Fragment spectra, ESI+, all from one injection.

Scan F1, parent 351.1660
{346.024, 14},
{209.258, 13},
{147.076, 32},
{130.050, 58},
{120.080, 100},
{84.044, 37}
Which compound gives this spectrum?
Likely Gly-Phe-Gln, NCC(=O)NC(Cc1ccccc1)C(=O)NC(CCC(N)=O)C(=O)O or a close isomer (C16H22N4O5, [M+H]+). Retention 512 s. Collision energy 50.
Peaks: 84.044: C4H6NO+; 120.080: C8H10N+; 130.050: C5H8NO3+; 147.076: C5H11N2O3+
Possible structures for C16H22N4O5 [M+H]+ (probability): Gly-Phe-Gln, NCC(=O)NC(Cc1ccccc1)C(=O)NC(CCC(N)=O)C(=O)O, p=0.72; none of these, p=0.28

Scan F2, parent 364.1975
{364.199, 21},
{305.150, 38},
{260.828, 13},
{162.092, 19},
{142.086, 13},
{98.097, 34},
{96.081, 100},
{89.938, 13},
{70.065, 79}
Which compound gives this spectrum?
C17H26N5O4+; most likely C17H25N5O4 as [M+H]+. No structure assigned. Retention 513 s. Collision energy 50.
Peaks: 70.065: C4H8N+; 96.081: C6H10N+; 98.097: C6H12N+; 142.086: C7H12NO2+; 162.092: C10H12NO+; 305.150: C16H21N2O4+ (loss of CH5N3); 364.199: C17H26N5O4+ (precursor)

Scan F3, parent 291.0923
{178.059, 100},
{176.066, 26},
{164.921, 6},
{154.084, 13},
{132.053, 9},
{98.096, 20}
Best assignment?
Small ions: 98.096 C6H12N+. Tentative formulas, best first: C9H15N4O7+ 0.09. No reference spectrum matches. The spectrum may be mixed. Retention 513 s. Collision energy 50.

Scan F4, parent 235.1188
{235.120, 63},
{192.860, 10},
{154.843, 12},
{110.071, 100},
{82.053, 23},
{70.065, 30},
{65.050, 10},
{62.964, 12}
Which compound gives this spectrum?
[M+H]+ of C11H14N4O2, probably Cyclo(his-pro), O=C1C(Cc2cnc[nH]2)N=C(O)C2CCCN12. Retention 514 s. Collision energy 50.
Peaks: 70.065: C4H8N+ pyrrolinium (proline/pyrrolidine immonium); 110.071: C5H8N3+ histidine immonium; 235.120: C11H15N4O2+ (precursor)
Possible structures for C11H14N4O2 [M+H]+ (probability): Cyclo(his-pro), O=C1C(Cc2cnc[nH]2)N=C(O)C2CCCN12, p=0.82; none of these, p=0.18

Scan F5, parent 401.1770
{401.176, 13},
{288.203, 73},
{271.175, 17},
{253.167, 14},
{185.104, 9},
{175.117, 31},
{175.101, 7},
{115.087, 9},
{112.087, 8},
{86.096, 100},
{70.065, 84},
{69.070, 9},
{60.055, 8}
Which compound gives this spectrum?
Small ions: 115.087 C5H11N2O+, 112.087 C5H10N3+, 86.096 C5H12N+, 70.065 C4H8N+, 69.070 C5H9+. Commonly read as 86.096 (leucine or isoleucine immonium), 70.065 (proline immonium), though other structures fit. No confident formula. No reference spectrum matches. The spectrum may be mixed. Retention 514 s. Collision energy 50.

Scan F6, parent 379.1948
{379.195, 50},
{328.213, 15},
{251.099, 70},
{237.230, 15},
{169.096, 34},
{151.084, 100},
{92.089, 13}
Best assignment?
Best ion formula, uncertain: C16H28N4NaO5+. Retention 512 s. Collision energy 50.
Peaks: 151.084: C6H12N2NaO+; 169.096: C6H14N2NaO2+; 379.195: C16H28N4NaO5+ (precursor)
Possible structures for C16H28N4O5 [M+Na]+ (probability): PyroGlu-Val-Lys, CC(C)C(NC(=O)C1CCC(=O)N1)C(=O)NC(CCCCN)C(=O)O, p=0.21; none of these, p=0.79

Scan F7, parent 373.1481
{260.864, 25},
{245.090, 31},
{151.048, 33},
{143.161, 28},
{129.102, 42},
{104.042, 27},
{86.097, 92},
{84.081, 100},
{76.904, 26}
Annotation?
Likely Gly-Phe-Gln, NCC(=O)NC(Cc1ccccc1)C(=O)NC(CCC(N)=O)C(=O)O or a close isomer (C16H22N4O5, [M+Na]+). Likely class: Carboxylic acids and derivatives. Another ion of the same compound would help confirm this. Retention 514 s. Collision energy 50.
Peaks: 84.081: C5H10N+; 86.097: C5H12N+; 129.102: C6H13N2O+; 151.048: C5H8N2NaO2+; 245.090: C11H14N2NaO3+

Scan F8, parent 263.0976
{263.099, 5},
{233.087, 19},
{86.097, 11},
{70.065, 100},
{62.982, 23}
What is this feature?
Small ions: 70.065 C4H8N+. Commonly read as 70.065 (proline immonium), though other structures fit. No confident formula. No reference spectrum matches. The spectrum may be mixed. Retention 517 s. Collision energy 50.

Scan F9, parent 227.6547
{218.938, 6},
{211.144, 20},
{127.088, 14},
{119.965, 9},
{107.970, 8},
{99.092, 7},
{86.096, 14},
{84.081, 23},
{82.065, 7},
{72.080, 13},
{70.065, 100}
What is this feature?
No confident formula. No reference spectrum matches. Retention 514 s. Collision energy 50.

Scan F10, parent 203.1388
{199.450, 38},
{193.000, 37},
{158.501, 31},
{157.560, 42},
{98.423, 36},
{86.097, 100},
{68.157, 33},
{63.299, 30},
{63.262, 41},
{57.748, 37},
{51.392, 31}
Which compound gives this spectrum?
Ion formula C9H19N2O3+; adduct and structure open. A better scan would help confirm this. Much of the strong signal is not assigned to this ion. Retention 515 s. Collision energy 50.

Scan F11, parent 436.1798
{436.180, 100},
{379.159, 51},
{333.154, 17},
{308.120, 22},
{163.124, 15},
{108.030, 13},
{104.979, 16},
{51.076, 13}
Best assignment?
Best ion formula, uncertain: C17H27N5NaO7+. Retention 517 s. Collision energy 50.
Peaks: 163.124: C10H15N2+; 308.120: C9H18N5O7+; 379.159: C15H24N4NaO6+ (loss of C2H3NO); 436.180: C17H27N5NaO7+ (precursor)

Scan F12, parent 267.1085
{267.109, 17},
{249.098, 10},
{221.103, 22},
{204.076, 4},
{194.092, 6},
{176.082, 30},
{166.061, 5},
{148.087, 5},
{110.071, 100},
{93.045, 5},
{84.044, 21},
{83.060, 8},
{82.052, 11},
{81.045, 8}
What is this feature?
[M+H]+ of C11H14N4O4; a weak lead is O=C1CCC(C(=O)NC(Cc2cnc[nH]2)C(=O)O)N1 or something close to it. Retention 517 s. Collision energy 50.
Peaks: 81.045: C4H5N2+; 83.060: C4H7N2+; 84.044: C4H6NO+; 93.045: C5H5N2+; 110.071: C5H8N3+; 148.087: C8H10N3+; 166.061: C7H8N3O2+; 176.082: C9H10N3O+ (loss of C2H5NO3); 194.092: C9H12N3O2+ (loss of C2H3NO2); 204.076: C10H10N3O2+ (loss of CH5NO2); 221.103: C10H13N4O2+ (loss of CH2O2); 249.098: C11H13N4O3+ (loss of H2O); 267.109: C11H15N4O4+ (precursor)
Possible structures for C11H14N4O4 [M+H]+ (probability): O=C1CCC(C(=O)NC(Cc2cnc[nH]2)C(=O)O)N1, p=0.36; none of these, p=0.64

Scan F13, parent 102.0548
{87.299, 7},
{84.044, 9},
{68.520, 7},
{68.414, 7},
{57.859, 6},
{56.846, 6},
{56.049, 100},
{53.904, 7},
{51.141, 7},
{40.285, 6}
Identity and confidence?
Ion formula C4H8NO2+; adduct and structure open. Possibly formed in the source. Retention 515 s. Collision energy 50.
Peaks: 56.049: C3H6N+ (loss of CH2O2); 84.044: C4H6NO+ (loss of H2O)

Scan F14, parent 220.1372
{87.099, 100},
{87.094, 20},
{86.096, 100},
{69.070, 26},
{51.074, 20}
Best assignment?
Ion formula C9H19N2O4+; adduct and structure open. What was isolated is the M+1 isotope of that ion. Retention 514 s. Collision energy 50.

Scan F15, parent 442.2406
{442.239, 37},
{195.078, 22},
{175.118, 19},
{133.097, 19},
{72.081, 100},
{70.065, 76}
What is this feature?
Small ions: 133.097 C5H13N2O2+, 72.081 C4H10N+, 70.065 C4H8N+. Commonly read as 70.065 (proline immonium), though other structures fit. No confident formula. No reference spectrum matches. Retention 516 s. Collision energy 50.

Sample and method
Species: Escherichia coli
Mass spectrometer: Thermo Orbitrap Exploris 240
Sample: treatment: untreated growth control; time: 2 h; material: culture supernatant; strain: clinical isolate; sample source: E coli bacteria medium supernatant; timepoint: 2h
Project: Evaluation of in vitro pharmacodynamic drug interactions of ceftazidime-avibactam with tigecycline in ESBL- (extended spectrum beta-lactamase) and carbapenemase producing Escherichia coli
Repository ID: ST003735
